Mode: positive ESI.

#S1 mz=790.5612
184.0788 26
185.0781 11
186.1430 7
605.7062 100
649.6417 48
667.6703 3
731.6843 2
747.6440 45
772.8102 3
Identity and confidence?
Ion formula probably C42H81NO10P+. Some main peaks are unassigned, so the spectrum may be mixed. tR 57.1 min.

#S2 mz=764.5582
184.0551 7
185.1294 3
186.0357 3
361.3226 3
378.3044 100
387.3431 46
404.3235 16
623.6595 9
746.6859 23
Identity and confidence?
Ion formula probably C44H79NO7P+. This scan alone may not settle the call. Confidence 0.70. tR 57.2 min.

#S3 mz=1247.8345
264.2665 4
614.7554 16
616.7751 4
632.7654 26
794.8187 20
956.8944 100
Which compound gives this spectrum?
C65H119N2O20+; most likely C65H120N2O21 as [M+H-H2O]+. No structure assigned. This scan alone may not settle the call. Confidence 0.88. tR 57.2 min.
Possible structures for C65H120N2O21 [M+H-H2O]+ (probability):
- GM3 d18:1/24:0, CCCCCCCCCCCCCC=CC(O)C(COC1OC(CO)C(OC2OC(CO)C(O)C(OC3(C(=O)O)CC(O)C(NC(C)=O)C(C(O)C(O)CO)O3)C2O)C(O)C1O)NC(=O)CCCCCCCCCCCCCCCCCCCCCCC: 0.43
- none of these: 0.57

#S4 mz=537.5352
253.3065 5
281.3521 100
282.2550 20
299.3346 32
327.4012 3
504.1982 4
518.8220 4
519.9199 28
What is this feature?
Composition C34H69N2O2+; not identified further. This scan alone may not settle the call. Some main peaks are unassigned, so the spectrum may be mixed. tR 57.3 min.

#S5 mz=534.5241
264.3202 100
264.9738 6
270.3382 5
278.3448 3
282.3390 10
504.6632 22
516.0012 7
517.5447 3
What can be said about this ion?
Composition C35H68NO2+; not identified further. This scan alone may not settle the call. Some main peaks are unassigned, so the spectrum may be mixed. tR 57.3 min.

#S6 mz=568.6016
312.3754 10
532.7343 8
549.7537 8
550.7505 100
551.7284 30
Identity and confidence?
Composition C37H78NO2+; not identified further. This scan alone may not settle the call. tR 57.6 min.

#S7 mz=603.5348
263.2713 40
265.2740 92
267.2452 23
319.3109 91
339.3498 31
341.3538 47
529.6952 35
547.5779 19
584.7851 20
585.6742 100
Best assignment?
Composition C39H71O4+; not identified further. This scan alone may not settle the call. tR 57.6 min.

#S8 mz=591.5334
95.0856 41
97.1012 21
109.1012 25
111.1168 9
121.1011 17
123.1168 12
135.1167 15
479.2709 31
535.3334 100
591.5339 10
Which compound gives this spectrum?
Ion formula probably C38H71O4+. Confidence 0.73. tR 57.6 min.
Annotated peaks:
- 591.5339: precursor
- 135.1167: C10H15+
- 123.1168: C9H15+
- 121.1011: C9H13+
- 111.1168: C8H15+
- 109.1012: C8H13+
- 97.1012: C7H13+
- 95.0856: C7H11+

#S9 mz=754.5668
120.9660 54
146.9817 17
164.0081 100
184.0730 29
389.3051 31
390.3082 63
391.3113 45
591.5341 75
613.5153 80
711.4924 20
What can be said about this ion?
Not annotated. tR 57.6 min.

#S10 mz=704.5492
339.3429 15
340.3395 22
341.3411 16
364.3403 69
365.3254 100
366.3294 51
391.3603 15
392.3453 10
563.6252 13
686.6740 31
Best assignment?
Ion formula probably C39H77NO7P+. The selected precursor is its M+2 isotope peak. tR 57.8 min.

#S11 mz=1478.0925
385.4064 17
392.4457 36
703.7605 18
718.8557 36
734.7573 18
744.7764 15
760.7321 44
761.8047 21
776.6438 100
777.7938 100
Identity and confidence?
Ion formula probably C82H156N2NaO14P2+. This ion alone may not settle the call. Some main peaks are unassigned, so the spectrum may be mixed. tR 57.8 min.

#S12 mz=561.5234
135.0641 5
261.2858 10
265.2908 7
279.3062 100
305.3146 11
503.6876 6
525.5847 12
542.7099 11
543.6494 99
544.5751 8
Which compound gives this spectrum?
Ion formula probably C37H69O3+. This scan alone may not settle the call. tR 57.9 min.

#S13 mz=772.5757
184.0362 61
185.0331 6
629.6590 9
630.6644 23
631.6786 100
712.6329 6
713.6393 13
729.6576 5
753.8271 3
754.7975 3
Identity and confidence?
Ion formula probably C43H81NO8P+. The selected precursor is its M+2 isotope peak. tR 57.9 min.

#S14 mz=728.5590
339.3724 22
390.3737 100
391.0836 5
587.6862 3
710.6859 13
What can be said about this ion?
C41H79NO7P+; most likely C41H78NO7P as [M+H]+. No structure assigned. Likely class: Glycerophospholipids. This scan alone may not settle the call. Confidence 0.90. tR 58.0 min.
Annotated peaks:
- 390.3737: C26H48NO+

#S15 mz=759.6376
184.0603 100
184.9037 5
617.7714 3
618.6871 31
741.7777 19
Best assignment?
Ion formula probably C43H88N2O6P+. tR 58.1 min.

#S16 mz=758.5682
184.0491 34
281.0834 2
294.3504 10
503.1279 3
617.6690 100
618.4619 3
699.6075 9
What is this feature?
Ion formula probably C42H81NO8P+. Some main peaks are unassigned, so the spectrum may be mixed. tR 58.1 min.

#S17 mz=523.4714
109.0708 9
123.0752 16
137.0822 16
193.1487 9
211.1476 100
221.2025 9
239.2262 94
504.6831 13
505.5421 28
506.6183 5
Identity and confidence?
Composition C33H63O4+; not identified further. This scan alone may not settle the call. tR 58.1 min.

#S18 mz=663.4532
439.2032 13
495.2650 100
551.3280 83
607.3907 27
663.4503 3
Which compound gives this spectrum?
Likely Tris(2,4-di-tert-butylphenyl)phosphate, CC(C)(C)c1ccc(OP(=O)(Oc2ccc(C(C)(C)C)cc2C(C)(C)C)Oc2ccc(C(C)(C)C)cc2C(C)(C)C)c(C(C)(C)C)c1 or a close isomer (C42H63O4P, [M+H]+). Likely class: Organic phosphoric acids and derivatives. Confidence 0.75. tR 58.2 min.
Annotated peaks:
- 663.4503: precursor
- 607.3907: C38H56O4P+ (C4H8 lost)
- 551.3280: C34H48O4P+
- 495.2650: C30H40O4P+
- 439.2032: C26H32O4P+
Possible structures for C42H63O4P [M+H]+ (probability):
- Tris(2,4-di-tert-butylphenyl)phosphate, CC(C)(C)c1ccc(OP(=O)(Oc2ccc(C(C)(C)C)cc2C(C)(C)C)Oc2ccc(C(C)(C)C)cc2C(C)(C)C)c(C(C)(C)C)c1: 0.40
- tris(3,5-ditert-butylphenyl) phosphate, CC(C)(C)c1cc(OP(=O)(Oc2cc(C(C)(C)C)cc(C(C)(C)C)c2)Oc2cc(C(C)(C)C)cc(C(C)(C)C)c2)cc(C(C)(C)C)c1: 0.04
- none of these: 0.56

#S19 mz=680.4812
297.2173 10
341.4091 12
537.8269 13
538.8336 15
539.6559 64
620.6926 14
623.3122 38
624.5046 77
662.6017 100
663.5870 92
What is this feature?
Ion formula probably C42H67NO4P+. This ion alone may not settle the call. Some main peaks are unassigned, so the spectrum may be mixed. tR 58.2 min.

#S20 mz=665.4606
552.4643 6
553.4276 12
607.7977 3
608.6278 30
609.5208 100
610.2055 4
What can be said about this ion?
Ion formula probably C42H64O4P+. The selected precursor is its M+2 isotope peak. tR 58.3 min.

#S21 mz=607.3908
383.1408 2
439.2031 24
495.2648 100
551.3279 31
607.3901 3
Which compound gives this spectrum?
C38H56O4P+; most likely C38H55O4P as [M+H]+. No structure assigned. Likely class: Organic phosphoric acids and derivatives. Confidence 0.88. tR 58.3 min.
Annotated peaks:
- 607.3901: precursor
- 551.3279: C34H48O4P+ (C4H8 lost)
- 495.2648: C30H40O4P+
- 439.2031: C26H32O4P+
Possible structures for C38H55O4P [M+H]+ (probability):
- CC(C)(C)c1ccc(OP(=O)(Oc2ccc(C(C)(C)C)cc2C(C)(C)C)Oc2ccc(C(C)(C)C)cc2C(C)(C)C)cc1 (in silico): 0.16
- (2-tert-butylphenyl) bis(2,4-ditert-butylphenyl) phosphate, CC(C)(C)c1ccc(OP(=O)(Oc2ccccc2C(C)(C)C)Oc2ccc(C(C)(C)C)cc2C(C)(C)C)c(C(C)(C)C)c1: 0.04
- none of these: 0.80

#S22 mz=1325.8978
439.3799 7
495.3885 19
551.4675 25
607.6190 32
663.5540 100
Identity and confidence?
Ion formula probably C84H127O8P2+. This ion alone may not settle the call. Some main peaks are unassigned, so the spectrum may be mixed. tR 58.4 min.

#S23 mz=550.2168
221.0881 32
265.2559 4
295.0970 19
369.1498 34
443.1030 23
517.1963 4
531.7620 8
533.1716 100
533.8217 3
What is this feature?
Likely siloxane background ion. This scan alone may not settle the call. Confidence 0.93. tR 58.4 min.

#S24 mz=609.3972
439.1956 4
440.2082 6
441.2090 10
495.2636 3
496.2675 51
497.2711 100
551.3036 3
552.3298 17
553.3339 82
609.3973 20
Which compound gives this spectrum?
Ion formula probably C38H56O4P+. The selected precursor is its M+2 isotope peak. tR 58.4 min.

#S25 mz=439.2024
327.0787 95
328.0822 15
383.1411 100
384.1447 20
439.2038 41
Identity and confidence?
C26H32O4P+; most likely C26H31O4P as [M+H]+. No structure assigned. Confidence 0.78. tR 58.4 min.
Annotated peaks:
- 439.2038: precursor
- 383.1411: C22H24O4P+ (C4H8 lost)
- 327.0787: C18H16O4P+
Possible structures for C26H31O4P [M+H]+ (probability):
- bis(4-tert-butylphenyl) phenyl phosphate, CC(C)(C)c1ccc(OP(=O)(Oc2ccccc2)Oc2ccc(C(C)(C)C)cc2)cc1: 0.30
- bis(2-tert-butylphenyl) phenyl phosphate, CC(C)(C)c1ccccc1OP(=O)(Oc1ccccc1)Oc1ccccc1C(C)(C)C: 0.12
- (2,4-ditert-butylphenyl) diphenyl phosphate, CC(C)(C)c1ccc(OP(=O)(Oc2ccccc2)Oc2ccccc2)c(C(C)(C)C)c1: 0.03
- none of these: 0.55

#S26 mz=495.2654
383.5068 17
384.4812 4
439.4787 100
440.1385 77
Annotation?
Composition C30H40O4P+; not identified further. This scan alone may not settle the call. Some main peaks are unassigned, so the spectrum may be mixed. tR 58.4 min.

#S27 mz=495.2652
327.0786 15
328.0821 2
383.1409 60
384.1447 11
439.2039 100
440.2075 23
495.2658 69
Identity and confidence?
Tentatively tris(4-tert-butylphenyl) phosphate, CC(C)(C)c1ccc(OP(=O)(Oc2ccc(C(C)(C)C)cc2)Oc2ccc(C(C)(C)C)cc2)cc1 or a related isomer (C30H39O4P, [M+H]+). Likely class: Organic phosphoric acids and derivatives. Confidence 0.51. tR 58.5 min.
Annotated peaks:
- 495.2658: precursor
- 439.2039: C26H32O4P+ (C4H8 lost)
- 383.1409: C22H24O4P+
- 327.0786: C18H16O4P+
Possible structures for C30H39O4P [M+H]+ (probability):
- tris(4-tert-butylphenyl) phosphate, CC(C)(C)c1ccc(OP(=O)(Oc2ccc(C(C)(C)C)cc2)Oc2ccc(C(C)(C)C)cc2)cc1: 0.43
- Tris(tert-butylphenyl) phosphate, CC(C)(C)c1ccccc1OP(=O)(Oc1ccccc1C(C)(C)C)Oc1ccccc1C(C)(C)C: 0.09
- tris[4-(2-methylpropyl)phenyl] phosphate, CC(C)Cc1ccc(OP(=O)(Oc2ccc(CC(C)C)cc2)Oc2ccc(CC(C)C)cc2)cc1: 0.06
- none of these: 0.42

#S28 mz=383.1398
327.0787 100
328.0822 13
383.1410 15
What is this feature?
C22H24O4P+; most likely C22H23O4P as [M+H]+. No structure assigned. This scan alone may not settle the call. Confidence 0.90. tR 58.5 min.
Annotated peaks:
- 383.1410: precursor
- 327.0787: C18H16O4P+ (C4H8 lost)
Possible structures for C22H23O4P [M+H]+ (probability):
- (2-tert-butylphenyl) diphenyl phosphate, CC(C)(C)c1ccccc1OP(=O)(Oc1ccccc1)Oc1ccccc1: 0.25
- (4-tert-butylphenyl) diphenyl phosphate, CC(C)(C)c1ccc(OP(=O)(Oc2ccccc2)Oc2ccccc2)cc1: 0.18
- none of these: 0.57

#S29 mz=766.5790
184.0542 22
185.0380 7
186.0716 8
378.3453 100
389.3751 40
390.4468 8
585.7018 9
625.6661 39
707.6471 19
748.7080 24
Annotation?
Ion formula probably C44H81NO7P+. This scan alone may not settle the call. Some main peaks are unassigned, so the spectrum may be mixed. tR 58.5 min.

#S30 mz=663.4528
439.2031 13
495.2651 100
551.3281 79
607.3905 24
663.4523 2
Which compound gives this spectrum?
Likely Tris(2,4-di-tert-butylphenyl)phosphate, CC(C)(C)c1ccc(OP(=O)(Oc2ccc(C(C)(C)C)cc2C(C)(C)C)Oc2ccc(C(C)(C)C)cc2C(C)(C)C)c(C(C)(C)C)c1 or a close isomer (C42H63O4P, [M+H]+). Likely class: Organic phosphoric acids and derivatives. Confidence 0.75. tR 59.2 min.
Annotated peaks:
- 663.4523: precursor
- 607.3905: C38H56O4P+ (C4H8 lost)
- 551.3281: C34H48O4P+
- 495.2651: C30H40O4P+
- 439.2031: C26H32O4P+
Possible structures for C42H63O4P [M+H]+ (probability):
- Tris(2,4-di-tert-butylphenyl)phosphate, CC(C)(C)c1ccc(OP(=O)(Oc2ccc(C(C)(C)C)cc2C(C)(C)C)Oc2ccc(C(C)(C)C)cc2C(C)(C)C)c(C(C)(C)C)c1: 0.40
- tris(3,5-ditert-butylphenyl) phosphate, CC(C)(C)c1cc(OP(=O)(Oc2cc(C(C)(C)C)cc(C(C)(C)C)c2)Oc2cc(C(C)(C)C)cc(C(C)(C)C)c2)cc(C(C)(C)C)c1: 0.04
- none of these: 0.56

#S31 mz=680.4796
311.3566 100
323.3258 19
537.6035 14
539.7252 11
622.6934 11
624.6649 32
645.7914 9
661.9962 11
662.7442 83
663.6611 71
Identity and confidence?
Ion formula probably C42H67NO4P+. This ion alone may not settle the call. Some main peaks are unassigned, so the spectrum may be mixed. tR 59.2 min.

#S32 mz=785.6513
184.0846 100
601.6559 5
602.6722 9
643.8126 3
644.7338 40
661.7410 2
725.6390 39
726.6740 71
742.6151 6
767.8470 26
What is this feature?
Ion formula probably C45H90N2O6P+. This scan alone may not settle the call. tR 59.2 min.

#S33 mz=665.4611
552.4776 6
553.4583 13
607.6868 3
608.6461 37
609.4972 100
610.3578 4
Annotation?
Ion formula probably C42H64O4P+. The selected precursor is its M+2 isotope peak. tR 59.3 min.

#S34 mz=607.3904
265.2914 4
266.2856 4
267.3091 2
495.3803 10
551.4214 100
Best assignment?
Ion formula probably C38H56O4P+. This scan alone may not settle the call. Some main peaks are unassigned, so the spectrum may be mixed. tR 59.3 min.

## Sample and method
Species: Homo sapiens
MS platform: LTQ Orbitrap Velos
Preparation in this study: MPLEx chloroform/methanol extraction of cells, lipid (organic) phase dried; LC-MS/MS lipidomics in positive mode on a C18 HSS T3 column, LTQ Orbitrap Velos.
Study design: Lipidomics of primary human lung fibroblasts infected with recombinant MERS coronavirus (icMERS-CoV) or mock-infected, sampled over a 0 to 48 h time course. The design aims to capture host lipid responses to infection.
Treatment: icMERS-CoV infection
Method: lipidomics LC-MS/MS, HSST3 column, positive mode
Material: primary lung fibroblasts
Time: 48 h
Project: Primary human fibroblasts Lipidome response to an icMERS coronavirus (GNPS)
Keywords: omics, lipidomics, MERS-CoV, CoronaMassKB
